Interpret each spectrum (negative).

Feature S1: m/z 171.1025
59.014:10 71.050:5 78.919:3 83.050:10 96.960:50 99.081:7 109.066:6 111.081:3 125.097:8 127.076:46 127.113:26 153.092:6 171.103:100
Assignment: Tentative composition C9H15O3-. Estimated probability 0.90. The spectrum may be mixed. Observed at 89 s. Energy setting: 40.
Peak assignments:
- 59.014 = C2H3O2-
- 71.050 = C4H7O-
- 83.050 = C5H7O- loss of C4H8O2
- 99.081 = C6H11O- loss of C3H4O2
- 109.066 = C7H9O- loss of C2H6O2
- 111.081 = C7H11O- loss of C2H4O2
- 125.097 = C8H13O- loss of CH2O2
- 127.076 = C7H11O2- loss of C2H4O
- 127.113 = C8H15O- loss of CO2
- 153.092 = C9H13O2- loss of H2O
- 171.103 = C9H15O3- precursor

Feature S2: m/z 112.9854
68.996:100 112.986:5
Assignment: Tentatively Trifluoroacetic acid, O=C(O)C(F)(F)F or a related isomer (C2HF3O2, [M-H]-). Class: Carboxylic acids and derivatives. Estimated probability 0.52. Observed at 87 s. Energy setting: 40.
Possible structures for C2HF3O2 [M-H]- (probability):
- Trifluoroacetic acid, O=C(O)C(F)(F)F 0.49
- not listed 0.51
Peak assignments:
- 68.996 = CF3- loss of CO2
- 112.986 = C2F3O2- precursor

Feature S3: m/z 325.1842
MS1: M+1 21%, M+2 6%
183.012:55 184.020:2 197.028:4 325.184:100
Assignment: Tentatively 4-dodecan-6-ylbenzenesulfonic acid, CCCCCCC(CCCCC)c1ccc(S(=O)(=O)O)cc1 or a related isomer (C18H30O3S, [M-H]-). Class: Benzene and substituted derivatives. Estimated probability 0.52. Observed at 92 s. Energy setting: 40.
Possible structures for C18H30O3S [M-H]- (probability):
- 4-dodecan-3-ylbenzenesulfonic acid, CCCCCCCCCC(CC)c1ccc(S(=O)(=O)O)cc1 0.30
- 4-dodecan-2-ylbenzenesulfonic acid, CCCCCCCCCCC(C)c1ccc(S(=O)(=O)O)cc1 0.09
- 4-dodecan-6-ylbenzenesulfonic acid, CCCCCCC(CCCCC)c1ccc(S(=O)(=O)O)cc1 0.03
- 4-(4,6,8-trimethylnonan-3-yl)benzenesulfonic acid, CCC(c1ccc(S(=O)(=O)O)cc1)C(C)CC(C)CC(C)C 0.03
- not listed 0.55
Peak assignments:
- 183.012 = C8H7O3S-
- 197.028 = C9H9O3S-
- 325.184 = C18H29O3S- precursor

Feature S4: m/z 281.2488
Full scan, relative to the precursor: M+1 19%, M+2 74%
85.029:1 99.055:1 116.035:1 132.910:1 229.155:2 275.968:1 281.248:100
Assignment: Composition C18H33O2-; not identified further. A better scan would help confirm this. Observed at 92 s. Energy setting: 40.

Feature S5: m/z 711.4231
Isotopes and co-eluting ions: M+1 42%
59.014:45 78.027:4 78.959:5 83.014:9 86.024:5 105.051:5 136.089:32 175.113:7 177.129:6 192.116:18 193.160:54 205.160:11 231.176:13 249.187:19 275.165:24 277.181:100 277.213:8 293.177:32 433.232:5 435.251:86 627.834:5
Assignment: No confident formula. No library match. Observed at 93 s. Energy setting: 40.

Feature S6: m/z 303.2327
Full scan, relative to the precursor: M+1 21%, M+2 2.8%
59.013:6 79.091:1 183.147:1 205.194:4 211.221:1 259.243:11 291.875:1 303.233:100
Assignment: Ion C20H31O2-, likely [M-H]- of C20H32O2; structure open. A better scan would help confirm this. Estimated probability 0.81. Observed at 93 s. Energy setting: 40.
Peak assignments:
- 59.013 = C2H3O2-
- 259.243 = C19H31- loss of CO2
- 303.233 = C20H31O2- precursor

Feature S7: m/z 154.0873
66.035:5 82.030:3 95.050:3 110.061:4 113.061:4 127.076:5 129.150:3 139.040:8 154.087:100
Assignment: Ion C8H12NO2-, likely [M-H]- of C8H13NO2; structure open. Estimated probability 0.84. Observed at 92 s. Energy setting: 40.
Peak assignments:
- 66.035 = C4H4N- loss of C4H8O2
- 82.030 = C4H4NO- loss of C4H8O
- 95.050 = C6H7O- loss of C2H5NO
- 110.061 = C6H8NO- loss of C2H4O
- 113.061 = C6H9O2- loss of C2H3N
- 127.076 = C7H11O2- loss of HCN
- 154.087 = C8H12NO2- precursor

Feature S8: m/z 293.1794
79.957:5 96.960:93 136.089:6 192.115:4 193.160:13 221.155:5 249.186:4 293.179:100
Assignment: Tentatively Myristyl sulfate, CCCCCCCCCCCCCCOS(=O)(=O)O or a related isomer (C14H30O4S, [M-H]-). Class: Organic sulfuric acids and derivatives. Estimated probability 0.56. Observed at 93 s. Energy setting: 40.
Possible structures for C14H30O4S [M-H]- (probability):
- Myristyl sulfate, CCCCCCCCCCCCCCOS(=O)(=O)O 0.56
- sodium-tetradecyl-sulfate, CCCCC(CC)CCC(CC(C)C)OS(=O)(=O)O 0.23
- not listed 0.21
Peak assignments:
- 96.960 = HO4S-
- 193.160 = C13H21O-
- 221.155 = C14H21O2- loss of H8O2S
- 293.179 = C14H29O4S- precursor

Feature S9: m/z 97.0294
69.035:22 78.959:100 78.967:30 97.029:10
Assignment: Tentative composition C5H5O2-. This ion alone may not settle the call. Some main peaks are unassigned, so the spectrum may be mixed. The spectrum may be mixed. Observed at 88 s. Energy setting: 40.

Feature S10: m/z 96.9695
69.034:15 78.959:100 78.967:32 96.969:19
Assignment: Mass differences fit H2O to 78.959. No confident formula. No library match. The spectrum may be mixed. Observed at 86 s. Energy setting: 40.

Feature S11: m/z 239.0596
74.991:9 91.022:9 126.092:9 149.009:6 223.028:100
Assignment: Tentative formulas, best first: C8H15O6S- 0.62. If right, neutral C8H16O6S, [M-H]-. Assuming C8H15O6S-: main product ions: 223.028 C7H11O6S-, 149.009 C4H5O6-, 91.022 C3H7OS-, 74.991 C2H3OS-. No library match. Observed at 92 s. Energy setting: 40.

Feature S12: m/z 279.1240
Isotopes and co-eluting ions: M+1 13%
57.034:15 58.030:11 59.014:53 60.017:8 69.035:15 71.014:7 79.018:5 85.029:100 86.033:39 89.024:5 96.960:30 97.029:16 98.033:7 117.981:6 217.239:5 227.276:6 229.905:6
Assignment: No confident formula. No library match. Observed at 88 s. Energy setting: 40.

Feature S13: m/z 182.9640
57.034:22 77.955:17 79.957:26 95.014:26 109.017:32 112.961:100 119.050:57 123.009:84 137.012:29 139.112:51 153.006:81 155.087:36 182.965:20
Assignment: No confident formula. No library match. Observed at 88 s. Energy setting: 40.

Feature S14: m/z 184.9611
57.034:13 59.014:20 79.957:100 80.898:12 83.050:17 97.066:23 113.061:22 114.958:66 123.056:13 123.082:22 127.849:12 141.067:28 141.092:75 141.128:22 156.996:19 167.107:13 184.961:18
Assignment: No confident formula. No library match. The spectrum may be mixed. Observed at 91 s. Energy setting: 40.

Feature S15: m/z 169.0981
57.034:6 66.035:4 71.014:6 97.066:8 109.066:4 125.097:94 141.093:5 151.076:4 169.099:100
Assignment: Tentative composition C8H13N2O2-. Observed at 90 s. Energy setting: 40.

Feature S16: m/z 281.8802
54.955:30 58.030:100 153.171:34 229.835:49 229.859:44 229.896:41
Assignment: Likely inorganic or metal-containing ion. Estimated probability 0.65. The spectrum may be mixed. Observed at 88 s. Energy setting: 40.

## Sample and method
Acquired on: Thermo Q Exactive HF-X Orbitrap
Method: data-dependent MS/MS, negative mode
Run type: pooled QC
Sample: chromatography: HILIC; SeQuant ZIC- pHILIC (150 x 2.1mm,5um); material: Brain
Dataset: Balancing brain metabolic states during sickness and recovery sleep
